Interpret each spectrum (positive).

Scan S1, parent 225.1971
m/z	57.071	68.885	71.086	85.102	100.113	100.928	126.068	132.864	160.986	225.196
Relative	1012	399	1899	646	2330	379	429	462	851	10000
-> Fragments with one fitting formula: 100.113 C6H14N+, 85.102 C6H13+, 71.086 C5H11+, 57.071 C4H9+. Formula: undetermined. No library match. RT 36.6 min.

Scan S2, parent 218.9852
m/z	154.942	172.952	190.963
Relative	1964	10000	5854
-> Reads as inorganic or metal-containing ion. Confidence 0.80. RT 36.7 min.

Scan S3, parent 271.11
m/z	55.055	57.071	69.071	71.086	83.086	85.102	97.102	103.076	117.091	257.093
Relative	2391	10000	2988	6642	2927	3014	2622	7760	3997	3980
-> Fragments with one fitting formula: 97.102 C7H13+, 85.102 C6H13+, 83.086 C6H11+, 71.086 C5H11+, 69.071 C5H9+, 57.071 C4H9+, 55.055 C4H7+. Formula: undetermined. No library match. RT 36.4 min.

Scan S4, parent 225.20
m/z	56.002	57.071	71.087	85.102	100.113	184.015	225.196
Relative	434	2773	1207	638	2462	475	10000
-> Formula: undetermined. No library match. RT 36.8 min.

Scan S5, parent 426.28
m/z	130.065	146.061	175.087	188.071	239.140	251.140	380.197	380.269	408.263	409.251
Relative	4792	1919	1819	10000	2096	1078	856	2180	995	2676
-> Formula: undetermined. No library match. RT 36.6 min.

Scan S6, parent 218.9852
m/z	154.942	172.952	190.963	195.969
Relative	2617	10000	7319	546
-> Reads as inorganic or metal-containing ion. Confidence 0.80. RT 36.7 min.

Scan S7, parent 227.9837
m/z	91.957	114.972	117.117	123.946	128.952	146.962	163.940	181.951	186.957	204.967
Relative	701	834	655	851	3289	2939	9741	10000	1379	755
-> Reads as inorganic or metal-containing ion. Confidence 0.80. RT 36.8 min.

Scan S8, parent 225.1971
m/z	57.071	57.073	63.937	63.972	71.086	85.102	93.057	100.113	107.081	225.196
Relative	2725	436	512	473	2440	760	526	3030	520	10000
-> Fragments with one fitting formula: 100.113 C6H14N+, 85.102 C6H13+, 71.086 C5H11+, 57.071 C4H9+. Formula: undetermined. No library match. RT 36.8 min.

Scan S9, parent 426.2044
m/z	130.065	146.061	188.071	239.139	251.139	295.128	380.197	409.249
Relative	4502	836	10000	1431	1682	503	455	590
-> Formula: undetermined. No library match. RT 36.7 min.

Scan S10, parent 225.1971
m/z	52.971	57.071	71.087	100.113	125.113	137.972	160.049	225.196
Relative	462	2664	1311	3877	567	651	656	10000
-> Fragments with one fitting formula: 100.113 C6H14N+, 71.087 C5H11+, 57.071 C4H9+. Formula: undetermined. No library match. RT 36.5 min.

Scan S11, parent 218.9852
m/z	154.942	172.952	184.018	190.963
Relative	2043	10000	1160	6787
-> Reads as inorganic or metal-containing ion. Confidence 0.80. RT 36.6 min.

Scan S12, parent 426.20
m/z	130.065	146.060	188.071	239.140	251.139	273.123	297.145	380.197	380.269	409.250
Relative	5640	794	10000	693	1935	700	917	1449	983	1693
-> Formula: undetermined. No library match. RT 36.6 min.

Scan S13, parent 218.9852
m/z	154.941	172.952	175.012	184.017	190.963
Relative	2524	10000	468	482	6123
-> Reads as inorganic or metal-containing ion. Confidence 0.80. RT 36.5 min.

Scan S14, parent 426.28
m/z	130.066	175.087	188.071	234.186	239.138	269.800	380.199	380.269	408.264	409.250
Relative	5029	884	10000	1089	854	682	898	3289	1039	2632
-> Formula: undetermined. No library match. RT 36.6 min.

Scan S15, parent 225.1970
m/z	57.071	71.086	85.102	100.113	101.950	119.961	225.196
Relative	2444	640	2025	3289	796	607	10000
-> Fragments with one fitting formula: 100.113 C6H14N+, 85.102 C6H13+, 71.086 C5H11+, 57.071 C4H9+. Formula: undetermined. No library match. RT 36.5 min.

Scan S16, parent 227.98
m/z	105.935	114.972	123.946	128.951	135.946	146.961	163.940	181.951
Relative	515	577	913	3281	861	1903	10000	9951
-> Reads as inorganic or metal-containing ion. Confidence 0.80. RT 36.7 min.

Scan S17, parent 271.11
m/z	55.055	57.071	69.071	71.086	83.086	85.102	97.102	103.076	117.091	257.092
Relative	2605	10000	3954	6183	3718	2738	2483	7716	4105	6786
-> Fragments with one fitting formula: 97.102 C7H13+, 85.102 C6H13+, 83.086 C6H11+, 71.086 C5H11+, 69.071 C5H9+, 57.071 C4H9+, 55.055 C4H7+. Formula: undetermined. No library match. RT 36.4 min.

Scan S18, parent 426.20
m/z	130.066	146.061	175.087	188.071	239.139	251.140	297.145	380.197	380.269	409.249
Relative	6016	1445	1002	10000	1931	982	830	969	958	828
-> Fragments with one fitting formula: 130.066 C9H8N+. Commonly read as 130.066 (indole methylene), though other structures fit. Formula: undetermined. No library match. RT 36.7 min.

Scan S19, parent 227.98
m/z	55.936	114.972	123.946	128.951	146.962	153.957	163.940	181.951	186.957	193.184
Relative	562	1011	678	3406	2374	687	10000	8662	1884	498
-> Reads as inorganic or metal-containing ion. Confidence 0.80. RT 36.7 min.

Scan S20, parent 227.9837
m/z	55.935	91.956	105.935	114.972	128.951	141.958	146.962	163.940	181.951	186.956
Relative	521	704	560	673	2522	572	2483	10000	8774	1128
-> Reads as inorganic or metal-containing ion. Confidence 0.80. RT 36.6 min.

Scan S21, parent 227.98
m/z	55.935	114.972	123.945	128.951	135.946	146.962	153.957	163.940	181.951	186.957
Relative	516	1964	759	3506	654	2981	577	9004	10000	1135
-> Reads as inorganic or metal-containing ion. Confidence 0.80. RT 36.8 min.

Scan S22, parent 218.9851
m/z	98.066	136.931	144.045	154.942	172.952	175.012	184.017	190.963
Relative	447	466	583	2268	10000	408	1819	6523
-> Reads as inorganic or metal-containing ion. Confidence 0.80. RT 36.5 min.

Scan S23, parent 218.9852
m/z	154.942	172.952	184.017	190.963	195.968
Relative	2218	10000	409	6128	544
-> Reads as inorganic or metal-containing ion. Confidence 0.80. RT 36.4 min.

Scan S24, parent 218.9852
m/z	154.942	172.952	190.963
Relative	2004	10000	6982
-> Reads as inorganic or metal-containing ion. Confidence 0.80. RT 36.8 min.

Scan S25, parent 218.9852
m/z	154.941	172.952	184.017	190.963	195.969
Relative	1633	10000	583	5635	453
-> Reads as inorganic or metal-containing ion. Confidence 0.80. RT 36.6 min.

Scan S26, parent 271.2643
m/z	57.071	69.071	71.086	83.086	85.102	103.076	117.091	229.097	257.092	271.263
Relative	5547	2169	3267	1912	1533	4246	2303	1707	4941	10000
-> Fragments with one fitting formula: 85.102 C6H13+, 83.086 C6H11+, 71.086 C5H11+, 69.071 C5H9+, 57.071 C4H9+. Formula: undetermined. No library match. RT 36.4 min.

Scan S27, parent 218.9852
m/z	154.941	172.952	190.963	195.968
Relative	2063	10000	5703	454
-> Reads as inorganic or metal-containing ion. Confidence 0.80. RT 36.8 min.

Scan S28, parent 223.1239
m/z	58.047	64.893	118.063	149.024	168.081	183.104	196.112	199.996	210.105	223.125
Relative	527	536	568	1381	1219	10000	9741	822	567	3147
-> Formula: undetermined. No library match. RT 36.8 min.

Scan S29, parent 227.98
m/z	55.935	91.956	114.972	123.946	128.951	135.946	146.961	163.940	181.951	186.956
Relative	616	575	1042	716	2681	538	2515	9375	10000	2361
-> Reads as inorganic or metal-containing ion. Confidence 0.80. RT 36.5 min.

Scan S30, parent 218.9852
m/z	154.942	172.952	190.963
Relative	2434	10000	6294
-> Reads as inorganic or metal-containing ion. Confidence 0.80. RT 36.4 min.

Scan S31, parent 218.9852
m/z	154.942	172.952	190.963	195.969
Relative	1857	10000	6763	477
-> Reads as inorganic or metal-containing ion. Confidence 0.80. RT 36.8 min.

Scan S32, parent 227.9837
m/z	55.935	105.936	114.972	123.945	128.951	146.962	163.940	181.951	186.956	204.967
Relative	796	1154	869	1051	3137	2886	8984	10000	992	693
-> Reads as inorganic or metal-containing ion. Confidence 0.80. RT 36.8 min.

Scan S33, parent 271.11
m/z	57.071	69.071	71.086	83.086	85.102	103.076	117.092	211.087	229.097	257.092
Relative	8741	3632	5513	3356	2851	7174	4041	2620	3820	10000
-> Fragments with one fitting formula: 85.102 C6H13+, 83.086 C6H11+, 71.086 C5H11+, 69.071 C5H9+, 57.071 C4H9+. Formula: undetermined. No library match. RT 36.4 min.

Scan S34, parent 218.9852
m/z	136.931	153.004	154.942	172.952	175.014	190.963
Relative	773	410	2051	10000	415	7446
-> Reads as inorganic or metal-containing ion. Confidence 0.80. RT 36.4 min.

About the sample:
Species: Streptomyces coelicolor
Mass spectrometer: Diones UltiMate 3000
Preparation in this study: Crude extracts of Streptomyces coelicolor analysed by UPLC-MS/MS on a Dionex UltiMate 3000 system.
Project: Streptomyces data August 2019
